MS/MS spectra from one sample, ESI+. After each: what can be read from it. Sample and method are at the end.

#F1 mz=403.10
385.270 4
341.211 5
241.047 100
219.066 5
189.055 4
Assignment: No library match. Formula: undetermined. Elutes at 182 s.

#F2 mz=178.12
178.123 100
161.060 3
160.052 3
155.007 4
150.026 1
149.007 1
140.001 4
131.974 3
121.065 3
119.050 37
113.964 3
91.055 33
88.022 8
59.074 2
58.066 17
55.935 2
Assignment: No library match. Formula: undetermined. Elutes at 185 s.

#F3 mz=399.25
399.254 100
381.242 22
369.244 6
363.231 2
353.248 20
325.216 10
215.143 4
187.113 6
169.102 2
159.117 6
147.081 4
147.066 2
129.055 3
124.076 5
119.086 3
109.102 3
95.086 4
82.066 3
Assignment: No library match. Formula: undetermined. Fragments with one fitting formula: 169.102 C13H13+, 147.066 C6H11O4+, 129.055 C6H9O3+, 124.076 C7H10NO+, 119.086 C9H11+, 109.102 C8H13+, 95.086 C7H11+, 82.066 C5H8N+. Elutes at 192 s.

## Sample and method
Organism: Botrytis cinerea
Mass spectrometer: Q Exactive Plus
Preparation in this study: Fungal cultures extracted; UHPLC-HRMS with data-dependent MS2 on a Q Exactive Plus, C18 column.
Method: UHPLC-HRMS ddMS2 C18 Q Exactive Plus
Project: environmental fungi dataset 01
